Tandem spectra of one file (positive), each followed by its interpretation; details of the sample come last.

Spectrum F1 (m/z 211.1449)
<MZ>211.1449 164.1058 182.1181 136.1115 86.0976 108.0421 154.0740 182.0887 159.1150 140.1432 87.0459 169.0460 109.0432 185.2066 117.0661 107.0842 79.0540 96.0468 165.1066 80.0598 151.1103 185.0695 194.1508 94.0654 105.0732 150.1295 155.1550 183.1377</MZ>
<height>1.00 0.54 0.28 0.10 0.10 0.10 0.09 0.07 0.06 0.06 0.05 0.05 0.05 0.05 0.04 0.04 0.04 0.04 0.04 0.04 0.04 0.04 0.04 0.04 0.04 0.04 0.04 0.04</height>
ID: Best ion formula, uncertain: C11H19N2O2+. Eluted at 187 s.
Assigned peaks: 79.0540 C6H7+ (loss of C5H12N2O2); 94.0654 C6H8N+ (loss of C5H11NO2); 107.0842 C8H11+ (loss of C3H8N2O2); 117.0661 C4H9N2O2+ (loss of C7H10); 136.1115 C9H14N+ (loss of C2H5NO2); 140.1432 C9H18N+ (loss of C2HNO2); 151.1103 C10H15O+ (loss of CH4N2O); 154.0740 C7H10N2O2+•; 155.1550 C9H19N2+ (loss of C2O2); 164.1058 C10H14NO+ (loss of CH5NO); 182.1181 C10H16NO2+ (loss of CH3N); 211.1449 C11H19N2O2+ (precursor)

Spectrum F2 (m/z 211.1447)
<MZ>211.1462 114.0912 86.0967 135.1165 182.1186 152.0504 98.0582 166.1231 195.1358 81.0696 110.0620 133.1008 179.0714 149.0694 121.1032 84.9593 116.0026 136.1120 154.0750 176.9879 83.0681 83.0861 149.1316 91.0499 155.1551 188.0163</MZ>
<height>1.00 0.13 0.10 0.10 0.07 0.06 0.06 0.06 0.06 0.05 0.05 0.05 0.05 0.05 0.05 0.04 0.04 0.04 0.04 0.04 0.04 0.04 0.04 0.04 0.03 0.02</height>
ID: Precursor loses CH3NO to 166.1231, C2H5NO2 to 136.1120. Small ions: 166.1231 C10H16NO+, 155.1551 C9H19N2+, 149.1316 C11H17+, 136.1120 C9H14N+, 135.1165 C10H15+, 133.1008 C10H13+, 86.0967 C5H12N+, 83.0861 C6H11+, 81.0696 C6H9+. Ranked ion formulas (unconfirmed): C11H19N2O2+ (score 0.09, explains 48%). Eluted at 189 s.

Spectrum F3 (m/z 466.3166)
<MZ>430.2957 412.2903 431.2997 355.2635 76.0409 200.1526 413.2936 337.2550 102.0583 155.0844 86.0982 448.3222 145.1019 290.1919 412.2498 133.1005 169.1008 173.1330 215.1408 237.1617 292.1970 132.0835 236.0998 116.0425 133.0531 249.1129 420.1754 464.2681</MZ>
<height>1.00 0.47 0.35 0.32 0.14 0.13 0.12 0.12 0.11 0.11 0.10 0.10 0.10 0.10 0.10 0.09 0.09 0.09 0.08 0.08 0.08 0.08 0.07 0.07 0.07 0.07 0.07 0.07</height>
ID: Ion C26H44NO6+, likely [M+H]+ of C26H43NO6; structure open. Eluted at 187 s.
Chance of each structure for C26H43NO6 [M+H]+: glycohyocholic acid, CC(CCC(=O)NCC(=O)O)C1CCC2C3C(O)C(O)C4CC(O)CCC4(C)C3CCC12C, p=15%; CC(CCC(=O)NCC(=O)O)C1CCC2C3(O)CCC4CC(O)CCC4(C)C3CC(O)C12C, p=5%; none of these, p=80%
Assigned peaks: 133.1005 C10H13+; 145.1019 C11H13+; 155.0844 C12H11+; 169.1008 C13H13+; 173.1330 C13H17+; 215.1408 C15H19O+; 237.1617 C18H21+; 249.1129 C14H17O4+; 337.2550 C17H37O6+ (loss of C9H7N); 355.2635 C24H35O2+ (loss of C2H9NO4); 430.2957 C26H40NO4+ (loss of 2 H2O)

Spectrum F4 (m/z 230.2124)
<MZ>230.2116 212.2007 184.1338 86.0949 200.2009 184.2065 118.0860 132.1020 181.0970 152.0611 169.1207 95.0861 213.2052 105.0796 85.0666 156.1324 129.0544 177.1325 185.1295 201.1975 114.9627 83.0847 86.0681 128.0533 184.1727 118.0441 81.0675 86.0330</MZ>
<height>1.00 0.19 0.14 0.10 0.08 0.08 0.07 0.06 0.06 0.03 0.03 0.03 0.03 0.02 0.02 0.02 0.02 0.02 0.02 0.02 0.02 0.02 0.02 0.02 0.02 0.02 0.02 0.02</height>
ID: Best ion formula, uncertain: C13H28NO2+. Eluted at 188 s.
Assigned peaks: 83.0847 C6H11+ (loss of C7H17NO2); 86.0949 C5H12N+ (loss of C8H16O2); 95.0861 C7H11+ (loss of C6H17NO2); 118.0860 C5H12NO2+ (loss of C8H16); 132.1020 C6H14NO2+ (loss of C7H14); 184.2065 C12H26N+ (loss of CH2O2); 200.2009 C12H26NO+ (loss of CH2O); 212.2007 C13H26NO+ (loss of H2O); 230.2116 C13H28NO2+ (precursor)

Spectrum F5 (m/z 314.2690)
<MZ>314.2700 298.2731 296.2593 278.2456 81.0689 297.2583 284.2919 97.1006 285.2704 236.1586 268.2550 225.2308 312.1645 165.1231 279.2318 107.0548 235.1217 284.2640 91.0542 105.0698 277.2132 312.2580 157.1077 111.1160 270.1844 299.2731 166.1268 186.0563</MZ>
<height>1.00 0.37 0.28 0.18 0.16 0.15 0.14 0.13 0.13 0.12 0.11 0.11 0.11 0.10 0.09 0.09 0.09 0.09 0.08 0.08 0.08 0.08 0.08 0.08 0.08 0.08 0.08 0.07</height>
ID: The ion is C18H36NO3+. Eluted at 195 s.

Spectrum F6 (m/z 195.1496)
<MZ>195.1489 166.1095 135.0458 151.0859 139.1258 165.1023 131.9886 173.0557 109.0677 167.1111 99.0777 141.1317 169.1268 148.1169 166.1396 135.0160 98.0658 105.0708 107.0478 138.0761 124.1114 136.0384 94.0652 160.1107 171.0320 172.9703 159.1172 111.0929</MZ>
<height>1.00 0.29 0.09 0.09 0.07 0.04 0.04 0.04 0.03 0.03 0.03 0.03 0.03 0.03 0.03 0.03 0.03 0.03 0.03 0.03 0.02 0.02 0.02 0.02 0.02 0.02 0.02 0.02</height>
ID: Best ion formula, uncertain: C11H19N2O+. Eluted at 184 s.

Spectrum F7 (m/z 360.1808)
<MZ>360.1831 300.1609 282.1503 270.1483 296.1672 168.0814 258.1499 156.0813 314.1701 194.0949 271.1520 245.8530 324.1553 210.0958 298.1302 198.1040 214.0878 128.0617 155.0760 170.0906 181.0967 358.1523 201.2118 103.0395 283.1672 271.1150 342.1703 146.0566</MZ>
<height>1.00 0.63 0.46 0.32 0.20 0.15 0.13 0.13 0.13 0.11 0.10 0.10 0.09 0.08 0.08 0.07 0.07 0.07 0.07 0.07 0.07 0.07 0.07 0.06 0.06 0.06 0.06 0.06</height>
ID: Precursor loses C2H4O2 to 300.1609. Small ions: 156.0813 C11H10N+. Eluted at 191 s.

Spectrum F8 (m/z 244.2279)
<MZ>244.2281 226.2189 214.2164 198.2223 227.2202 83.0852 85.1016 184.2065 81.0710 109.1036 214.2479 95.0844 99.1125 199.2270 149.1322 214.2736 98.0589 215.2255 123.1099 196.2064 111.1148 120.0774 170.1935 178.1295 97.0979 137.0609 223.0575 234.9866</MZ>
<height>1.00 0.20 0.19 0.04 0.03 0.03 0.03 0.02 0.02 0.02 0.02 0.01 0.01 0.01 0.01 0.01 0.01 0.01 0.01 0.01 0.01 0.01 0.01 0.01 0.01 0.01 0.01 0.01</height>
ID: Ion C14H30NO2+, likely [M+H]+ of C14H29NO2; structure open. Eluted at 198 s.
Assigned peaks: 83.0852 C6H11+ (loss of C8H19NO2); 85.1016 C6H13+ (loss of C8H17NO2); 95.0844 C7H11+ (loss of C7H19NO2); 98.0589 C5H8NO+ (loss of C9H22O); 149.1322 C11H17+ (loss of C3H13NO2); 184.2065 C12H26N+ (loss of C2H4O2); 198.2223 C13H28N+ (loss of CH2O2); 214.2164 C13H28NO+ (loss of CH2O); 244.2281 C14H30NO2+ (precursor)

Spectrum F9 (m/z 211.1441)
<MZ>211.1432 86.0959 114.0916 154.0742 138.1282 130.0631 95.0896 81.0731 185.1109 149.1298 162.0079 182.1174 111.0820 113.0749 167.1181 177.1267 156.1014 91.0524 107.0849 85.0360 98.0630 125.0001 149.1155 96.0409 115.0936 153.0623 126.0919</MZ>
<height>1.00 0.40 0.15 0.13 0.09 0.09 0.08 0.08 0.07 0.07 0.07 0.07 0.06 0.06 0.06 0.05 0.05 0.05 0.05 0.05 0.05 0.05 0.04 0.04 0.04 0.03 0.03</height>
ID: Ion C11H19N2O2+, likely [M+H]+ of C11H18N2O2; structure open. Eluted at 190 s.
Assigned peaks: 86.0959 C5H12N+ (loss of C6H7NO2); 107.0849 C8H11+ (loss of C3H8N2O2); 114.0916 C6H12NO+ (loss of C5H7NO); 126.0919 C7H12NO+ (loss of C4H7NO); 138.1282 C9H16N+ (loss of C2H3NO2); 154.0742 C7H10N2O2+•; 156.1014 C8H14NO2+ (loss of C3H5N); 167.1181 C9H15N2O+ (loss of C2H4O); 182.1174 C10H16NO2+ (loss of CH3N); 211.1432 C11H19N2O2+ (precursor)

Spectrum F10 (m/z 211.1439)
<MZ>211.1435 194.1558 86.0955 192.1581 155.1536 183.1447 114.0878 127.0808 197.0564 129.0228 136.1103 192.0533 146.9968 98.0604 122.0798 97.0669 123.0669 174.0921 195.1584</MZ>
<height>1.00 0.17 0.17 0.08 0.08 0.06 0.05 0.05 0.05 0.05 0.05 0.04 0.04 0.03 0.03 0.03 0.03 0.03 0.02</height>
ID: Ion C11H19N2O2+, likely [M+H]+ of C11H18N2O2; structure open. Eluted at 184 s.

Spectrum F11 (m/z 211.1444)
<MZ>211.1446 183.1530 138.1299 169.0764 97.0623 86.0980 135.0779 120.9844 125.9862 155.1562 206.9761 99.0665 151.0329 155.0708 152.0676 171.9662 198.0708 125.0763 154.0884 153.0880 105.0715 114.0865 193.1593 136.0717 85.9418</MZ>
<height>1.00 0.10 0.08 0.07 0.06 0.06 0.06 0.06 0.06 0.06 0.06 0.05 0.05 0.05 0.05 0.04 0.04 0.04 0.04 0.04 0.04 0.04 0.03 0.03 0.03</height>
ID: The ion is C11H19N2O2+. Eluted at 185 s.

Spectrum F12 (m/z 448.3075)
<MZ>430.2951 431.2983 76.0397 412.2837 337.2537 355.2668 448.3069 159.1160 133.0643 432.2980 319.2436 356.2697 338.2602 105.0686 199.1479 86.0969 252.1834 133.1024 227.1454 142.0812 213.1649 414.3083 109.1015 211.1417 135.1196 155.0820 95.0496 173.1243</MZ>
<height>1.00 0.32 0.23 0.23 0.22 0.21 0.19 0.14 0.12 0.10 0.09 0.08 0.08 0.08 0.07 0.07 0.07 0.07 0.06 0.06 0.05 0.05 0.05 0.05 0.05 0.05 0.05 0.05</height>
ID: Ion C26H42NO5+, likely [M+H]+ of C26H41NO5; structure open. Eluted at 197 s.
Assigned peaks: 76.0397 C2H6NO2+; 86.0969 C5H12N+; 95.0496 C6H7O+; 105.0686 C8H9+; 109.1015 C8H13+; 133.0643 C9H9O+; 159.1160 C12H15+; 199.1479 C15H19+; 337.2537 C24H33O+ (loss of C2H9NO4); 412.2837 C26H38NO3+ (loss of 2 H2O); 430.2951 C26H40NO4+ (loss of H2O); 448.3069 C26H42NO5+ (precursor)

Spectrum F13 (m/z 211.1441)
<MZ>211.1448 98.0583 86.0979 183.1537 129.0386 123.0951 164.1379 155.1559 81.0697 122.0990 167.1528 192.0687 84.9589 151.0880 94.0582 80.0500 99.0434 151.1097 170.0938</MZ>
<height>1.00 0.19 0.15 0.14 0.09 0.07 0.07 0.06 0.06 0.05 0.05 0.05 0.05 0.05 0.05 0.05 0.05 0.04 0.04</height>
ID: Ion C11H19N2O2+, likely [M+H]+ of C11H18N2O2; structure open. Eluted at 182 s.

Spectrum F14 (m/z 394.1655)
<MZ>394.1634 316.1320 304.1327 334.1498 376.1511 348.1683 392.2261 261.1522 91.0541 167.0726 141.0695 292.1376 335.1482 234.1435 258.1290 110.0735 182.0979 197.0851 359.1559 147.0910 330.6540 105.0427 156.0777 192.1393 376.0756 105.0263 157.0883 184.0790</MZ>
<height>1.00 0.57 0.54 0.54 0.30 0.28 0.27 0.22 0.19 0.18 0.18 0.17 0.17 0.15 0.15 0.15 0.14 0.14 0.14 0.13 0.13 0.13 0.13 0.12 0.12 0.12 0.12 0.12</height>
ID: Best ion formula, uncertain: C23H24NO5+. This scan alone may not settle the call. Eluted at 191 s.
Assigned peaks: 91.0541 C7H7+; 141.0695 C11H9+; 157.0883 C11H11N+•; 167.0726 C12H9N+•; 258.1290 C19H16N+ (loss of C4H8O5); 261.1522 C19H19N+•; 304.1327 C20H18NO2+ (loss of C3H6O3); 316.1320 C21H18NO2+ (loss of C2H6O3); 335.1482 C21H21NO3+•; 376.1511 C23H22NO4+ (loss of H2O); 394.1634 C23H24NO5+ (precursor)

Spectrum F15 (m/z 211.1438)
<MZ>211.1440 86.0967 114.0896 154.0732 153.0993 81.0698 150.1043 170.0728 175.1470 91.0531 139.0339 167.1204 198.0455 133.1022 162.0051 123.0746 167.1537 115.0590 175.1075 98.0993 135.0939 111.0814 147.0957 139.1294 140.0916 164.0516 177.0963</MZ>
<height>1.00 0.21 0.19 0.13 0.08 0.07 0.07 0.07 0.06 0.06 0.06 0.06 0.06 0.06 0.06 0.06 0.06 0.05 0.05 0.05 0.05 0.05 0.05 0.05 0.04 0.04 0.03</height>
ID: Ion C11H19N2O2+, likely [M+H]+ of C11H18N2O2; structure open. Eluted at 183 s.

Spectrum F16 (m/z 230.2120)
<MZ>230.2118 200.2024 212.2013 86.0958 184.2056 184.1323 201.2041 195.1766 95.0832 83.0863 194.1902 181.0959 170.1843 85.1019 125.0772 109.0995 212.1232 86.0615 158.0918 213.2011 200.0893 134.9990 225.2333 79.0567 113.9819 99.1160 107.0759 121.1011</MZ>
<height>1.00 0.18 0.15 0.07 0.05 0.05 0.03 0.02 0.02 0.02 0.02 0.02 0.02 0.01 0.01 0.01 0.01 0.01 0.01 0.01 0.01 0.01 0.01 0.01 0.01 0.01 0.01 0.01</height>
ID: The ion is C13H28NO2+. This scan alone may not settle the call. Eluted at 187 s.

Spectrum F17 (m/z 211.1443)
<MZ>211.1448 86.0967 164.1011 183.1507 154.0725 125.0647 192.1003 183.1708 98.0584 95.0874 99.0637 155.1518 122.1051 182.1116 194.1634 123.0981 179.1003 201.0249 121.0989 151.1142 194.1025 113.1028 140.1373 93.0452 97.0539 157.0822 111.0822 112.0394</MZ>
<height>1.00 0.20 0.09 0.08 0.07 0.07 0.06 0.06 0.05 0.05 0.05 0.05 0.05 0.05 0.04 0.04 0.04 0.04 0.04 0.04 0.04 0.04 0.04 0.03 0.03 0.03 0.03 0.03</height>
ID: The ion is C11H19N2O2+. Eluted at 181 s.

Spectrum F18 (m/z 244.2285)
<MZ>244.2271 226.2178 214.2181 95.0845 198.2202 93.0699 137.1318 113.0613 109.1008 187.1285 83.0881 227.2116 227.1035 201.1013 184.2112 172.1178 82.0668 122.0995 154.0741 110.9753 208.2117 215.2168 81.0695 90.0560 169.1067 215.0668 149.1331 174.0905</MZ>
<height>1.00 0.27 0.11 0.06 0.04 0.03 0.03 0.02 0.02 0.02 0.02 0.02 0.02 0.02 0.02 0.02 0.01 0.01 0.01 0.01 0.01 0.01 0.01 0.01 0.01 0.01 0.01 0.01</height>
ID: Best ion formula, uncertain: C14H30NO2+. Eluted at 198 s.

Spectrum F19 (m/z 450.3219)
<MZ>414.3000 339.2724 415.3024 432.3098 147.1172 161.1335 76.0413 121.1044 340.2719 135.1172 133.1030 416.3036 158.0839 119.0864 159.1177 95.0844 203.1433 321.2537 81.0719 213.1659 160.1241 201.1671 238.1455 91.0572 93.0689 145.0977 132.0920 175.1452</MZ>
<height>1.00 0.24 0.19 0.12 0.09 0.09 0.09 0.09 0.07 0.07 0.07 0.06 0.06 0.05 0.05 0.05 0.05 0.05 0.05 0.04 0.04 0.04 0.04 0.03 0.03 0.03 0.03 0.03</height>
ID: [M+H]+ of C26H43NO5: Glycoursodeoxycholic acid, CC(CCC(=O)NCC(=O)O)C1CCC2C3C(O)CC4CC(O)CCC4(C)C3CCC12C, or an isomer much like it. Likely class: Steroids and steroid derivatives. This scan alone may not settle the call. Eluted at 195 s.
Chance of each structure for C26H43NO5 [M+H]+: Glycoursodeoxycholic acid, CC(CCC(=O)NCC(=O)O)C1CCC2C3C(O)CC4CC(O)CCC4(C)C3CCC12C, p=36%; glycodeoxycholic acid, CC(CCC(=O)NCC(=O)O)C1CCC2C3CCC4CC(O)CCC4(C)C3CC(O)C12C, p=6%; Glycohyodeoxycholic acid, CC(CCC(=O)NCC(=O)O)C1CCC2C3CC(O)C4CC(O)CCC4(C)C3CCC12C, p=5%; none of these, p=53%
Assigned peaks: 95.0844 C7H11+; 119.0864 C9H11+; 135.1172 C10H15+; 147.1172 C11H15+; 203.1433 C14H19O+; 414.3000 C26H40NO3+ (loss of 2 H2O); 432.3098 C26H42NO4+ (loss of H2O)

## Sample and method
Source given for the study: Homo sapiens
MS platform: maXis
This injection: setting: anaerobic; method: C18 reverse phase, positive ESI, maXis Impact HD; extract: SPE, 100% methanol elution; medium: reinforced clostridial medium; material: culture supernatant; strain: Prevotella denticola F0289, Oral Taxon 291
Dataset: HMP cultures full set
Tags: bacteria, cultures, gut
Accession: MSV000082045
